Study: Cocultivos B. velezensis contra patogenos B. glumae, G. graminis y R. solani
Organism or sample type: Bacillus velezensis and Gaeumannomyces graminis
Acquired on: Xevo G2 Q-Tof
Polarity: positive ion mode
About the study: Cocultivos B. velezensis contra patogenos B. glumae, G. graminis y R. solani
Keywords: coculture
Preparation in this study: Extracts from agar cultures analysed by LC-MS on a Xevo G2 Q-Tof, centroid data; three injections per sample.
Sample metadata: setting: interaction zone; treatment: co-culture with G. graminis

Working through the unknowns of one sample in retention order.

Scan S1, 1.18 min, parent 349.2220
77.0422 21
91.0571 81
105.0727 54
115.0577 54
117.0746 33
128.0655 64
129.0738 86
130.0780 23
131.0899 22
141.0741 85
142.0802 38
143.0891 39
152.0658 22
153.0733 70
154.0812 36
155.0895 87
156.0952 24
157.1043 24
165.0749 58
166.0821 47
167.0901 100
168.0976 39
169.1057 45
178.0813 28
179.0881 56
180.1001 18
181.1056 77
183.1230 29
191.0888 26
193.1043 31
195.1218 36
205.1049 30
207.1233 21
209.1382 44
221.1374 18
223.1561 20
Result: Tentative formulas, best first: C21H33O2S+ (62% of fragment height). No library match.

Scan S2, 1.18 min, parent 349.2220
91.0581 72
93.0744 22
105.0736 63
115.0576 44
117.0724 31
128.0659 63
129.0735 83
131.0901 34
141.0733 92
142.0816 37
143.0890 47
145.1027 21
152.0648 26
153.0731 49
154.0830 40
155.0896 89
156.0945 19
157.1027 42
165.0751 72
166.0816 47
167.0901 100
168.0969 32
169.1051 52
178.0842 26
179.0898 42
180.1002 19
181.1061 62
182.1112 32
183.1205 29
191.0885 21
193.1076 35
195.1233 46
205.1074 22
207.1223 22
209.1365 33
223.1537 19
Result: By mass alone: 157.1027 C12H13+, 145.1027 C11H13+. No confident formula. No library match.

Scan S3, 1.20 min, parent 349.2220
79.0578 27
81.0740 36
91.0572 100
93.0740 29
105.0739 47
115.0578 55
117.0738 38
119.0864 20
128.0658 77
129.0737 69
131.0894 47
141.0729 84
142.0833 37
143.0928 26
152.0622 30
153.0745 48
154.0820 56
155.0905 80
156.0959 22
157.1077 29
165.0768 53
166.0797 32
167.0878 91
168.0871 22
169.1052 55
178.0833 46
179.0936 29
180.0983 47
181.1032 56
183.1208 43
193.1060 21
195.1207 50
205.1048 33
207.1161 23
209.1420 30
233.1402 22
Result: By mass alone: 119.0864 C9H11+. No confident formula. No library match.

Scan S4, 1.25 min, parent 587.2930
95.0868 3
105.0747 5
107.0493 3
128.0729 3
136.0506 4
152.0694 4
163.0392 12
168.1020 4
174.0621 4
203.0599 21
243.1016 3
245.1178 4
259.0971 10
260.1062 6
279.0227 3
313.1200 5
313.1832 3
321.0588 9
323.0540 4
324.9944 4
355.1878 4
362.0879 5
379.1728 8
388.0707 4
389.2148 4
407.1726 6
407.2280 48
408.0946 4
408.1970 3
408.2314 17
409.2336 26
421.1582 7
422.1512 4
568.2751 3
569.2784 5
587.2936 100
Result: Losses from the precursor: C6H12O6 to 407.2280. By mass alone: 95.0868 C7H11+. No confident formula. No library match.

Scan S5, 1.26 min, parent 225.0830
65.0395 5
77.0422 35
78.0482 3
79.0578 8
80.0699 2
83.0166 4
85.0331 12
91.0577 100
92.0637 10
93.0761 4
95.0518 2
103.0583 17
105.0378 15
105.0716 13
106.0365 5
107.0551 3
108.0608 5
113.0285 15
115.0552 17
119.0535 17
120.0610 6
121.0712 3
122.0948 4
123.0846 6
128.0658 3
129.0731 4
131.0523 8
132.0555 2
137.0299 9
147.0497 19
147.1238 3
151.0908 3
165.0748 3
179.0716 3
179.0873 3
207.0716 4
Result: No confident formula. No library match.

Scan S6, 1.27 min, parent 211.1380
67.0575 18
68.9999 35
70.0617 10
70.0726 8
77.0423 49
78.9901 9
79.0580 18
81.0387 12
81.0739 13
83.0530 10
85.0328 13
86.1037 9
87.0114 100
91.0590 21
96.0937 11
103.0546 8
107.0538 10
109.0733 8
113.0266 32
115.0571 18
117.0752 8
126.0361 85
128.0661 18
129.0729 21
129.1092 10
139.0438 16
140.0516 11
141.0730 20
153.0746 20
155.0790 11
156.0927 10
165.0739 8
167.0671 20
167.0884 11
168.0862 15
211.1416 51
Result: No confident formula. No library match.

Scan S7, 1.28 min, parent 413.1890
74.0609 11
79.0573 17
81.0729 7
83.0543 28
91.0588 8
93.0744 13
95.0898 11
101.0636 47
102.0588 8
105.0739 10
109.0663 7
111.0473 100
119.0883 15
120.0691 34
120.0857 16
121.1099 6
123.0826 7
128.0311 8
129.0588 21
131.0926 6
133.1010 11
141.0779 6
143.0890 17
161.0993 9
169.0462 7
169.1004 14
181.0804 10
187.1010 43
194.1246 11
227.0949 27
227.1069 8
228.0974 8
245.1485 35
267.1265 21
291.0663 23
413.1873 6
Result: By mass alone: 141.0779 C5H9N4O+, 109.0663 C7H9O+, 74.0609 C3H8NO+. No confident formula. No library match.

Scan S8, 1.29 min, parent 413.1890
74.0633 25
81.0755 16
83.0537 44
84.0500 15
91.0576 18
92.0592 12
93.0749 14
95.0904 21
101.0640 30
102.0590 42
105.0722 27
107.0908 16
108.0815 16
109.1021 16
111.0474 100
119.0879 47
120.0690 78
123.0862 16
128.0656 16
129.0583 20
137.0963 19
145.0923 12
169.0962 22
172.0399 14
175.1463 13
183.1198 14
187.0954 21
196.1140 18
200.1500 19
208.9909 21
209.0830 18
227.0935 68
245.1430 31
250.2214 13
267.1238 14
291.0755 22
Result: By mass alone: 109.1021 C8H13+, 108.0815 C7H10N+. No confident formula. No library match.

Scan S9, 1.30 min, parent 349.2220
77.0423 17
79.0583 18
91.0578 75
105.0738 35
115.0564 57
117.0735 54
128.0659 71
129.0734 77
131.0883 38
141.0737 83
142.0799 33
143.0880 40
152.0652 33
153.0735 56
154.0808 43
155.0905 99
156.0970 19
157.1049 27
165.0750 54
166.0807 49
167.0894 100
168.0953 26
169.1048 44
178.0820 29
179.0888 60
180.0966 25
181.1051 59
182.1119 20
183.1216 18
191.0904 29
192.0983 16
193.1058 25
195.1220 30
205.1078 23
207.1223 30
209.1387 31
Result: Tentative formulas, best first: C21H33O2S+ (55% of fragment height). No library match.

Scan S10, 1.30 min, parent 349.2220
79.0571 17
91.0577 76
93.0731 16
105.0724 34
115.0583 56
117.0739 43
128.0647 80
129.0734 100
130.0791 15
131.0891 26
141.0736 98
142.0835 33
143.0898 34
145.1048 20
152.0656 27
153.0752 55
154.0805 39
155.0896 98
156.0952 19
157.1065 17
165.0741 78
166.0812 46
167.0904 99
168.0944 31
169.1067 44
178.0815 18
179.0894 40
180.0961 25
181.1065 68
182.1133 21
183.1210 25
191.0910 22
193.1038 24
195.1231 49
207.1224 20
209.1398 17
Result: Tentative formulas, best first: C21H33O2S+ (64% of fragment height). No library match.

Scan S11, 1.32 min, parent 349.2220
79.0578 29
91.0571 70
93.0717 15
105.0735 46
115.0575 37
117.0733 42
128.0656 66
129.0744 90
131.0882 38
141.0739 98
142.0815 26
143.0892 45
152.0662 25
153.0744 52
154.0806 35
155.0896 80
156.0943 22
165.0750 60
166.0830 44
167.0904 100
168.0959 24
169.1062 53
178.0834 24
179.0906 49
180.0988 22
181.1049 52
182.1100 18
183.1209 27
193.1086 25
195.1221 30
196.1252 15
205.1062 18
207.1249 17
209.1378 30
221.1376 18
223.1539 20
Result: Tentative formulas, best first: C21H33O2S+ (77% of fragment height). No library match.

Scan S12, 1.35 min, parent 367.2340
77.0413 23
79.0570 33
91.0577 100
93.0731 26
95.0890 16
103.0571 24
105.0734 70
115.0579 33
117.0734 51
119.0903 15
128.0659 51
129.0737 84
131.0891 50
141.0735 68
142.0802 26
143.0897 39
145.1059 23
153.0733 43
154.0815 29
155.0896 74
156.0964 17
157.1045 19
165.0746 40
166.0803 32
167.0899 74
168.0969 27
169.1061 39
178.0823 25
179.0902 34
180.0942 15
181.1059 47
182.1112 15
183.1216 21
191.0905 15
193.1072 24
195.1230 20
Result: Tentative formulas, best first: C21H35O3S+ (83% of fragment height). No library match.

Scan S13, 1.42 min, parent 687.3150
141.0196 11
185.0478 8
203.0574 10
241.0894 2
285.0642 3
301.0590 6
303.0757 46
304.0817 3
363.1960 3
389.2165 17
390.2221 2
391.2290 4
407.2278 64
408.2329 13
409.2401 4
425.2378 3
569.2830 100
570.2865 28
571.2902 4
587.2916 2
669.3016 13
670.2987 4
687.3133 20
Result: Losses from the precursor: H2O to 669.3016. Tentative formulas, best first: C36H45F2N2O9+ (97% of fragment height). If right, neutral C36H44F2N2O9, [M+H]+. If C36H45F2N2O9+: main product ions: 669.3016 C36H43F2N2O8+, 407.2278 C20H33F2O6+, 303.0757 C19H9F2N2+, 185.0478 C5H10FO6+. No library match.

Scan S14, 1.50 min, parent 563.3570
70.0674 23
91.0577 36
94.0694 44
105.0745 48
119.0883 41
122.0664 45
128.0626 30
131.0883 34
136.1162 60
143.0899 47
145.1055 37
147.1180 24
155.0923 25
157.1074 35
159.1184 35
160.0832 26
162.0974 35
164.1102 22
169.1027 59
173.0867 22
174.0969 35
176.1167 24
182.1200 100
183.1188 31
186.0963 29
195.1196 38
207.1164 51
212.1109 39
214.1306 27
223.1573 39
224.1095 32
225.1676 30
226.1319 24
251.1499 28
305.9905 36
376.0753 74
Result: By mass alone: 169.1027 C13H13+, 159.1184 C12H15+, 147.1180 C11H15+. No confident formula. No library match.

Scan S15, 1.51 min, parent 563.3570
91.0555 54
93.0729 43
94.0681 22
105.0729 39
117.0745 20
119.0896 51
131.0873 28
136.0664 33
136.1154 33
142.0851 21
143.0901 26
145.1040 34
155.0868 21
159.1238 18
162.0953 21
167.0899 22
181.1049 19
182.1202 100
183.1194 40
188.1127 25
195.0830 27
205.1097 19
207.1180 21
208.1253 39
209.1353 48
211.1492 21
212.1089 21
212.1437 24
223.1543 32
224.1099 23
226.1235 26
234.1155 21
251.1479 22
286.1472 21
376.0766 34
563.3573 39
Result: By mass alone: 155.0868 C12H11+, 91.0555 C7H7+. No confident formula. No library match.

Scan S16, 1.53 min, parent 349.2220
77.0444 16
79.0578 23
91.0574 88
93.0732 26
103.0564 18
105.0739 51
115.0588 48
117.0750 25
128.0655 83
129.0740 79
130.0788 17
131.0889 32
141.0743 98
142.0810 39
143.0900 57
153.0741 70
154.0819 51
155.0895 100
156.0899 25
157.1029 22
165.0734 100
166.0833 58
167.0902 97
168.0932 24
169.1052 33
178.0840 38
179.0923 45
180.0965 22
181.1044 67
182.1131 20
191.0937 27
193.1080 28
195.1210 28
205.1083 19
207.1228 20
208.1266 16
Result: By mass alone: 157.1029 C12H13+. Tentative formulas, best first: C21H33O2S+ (52% of fragment height). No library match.
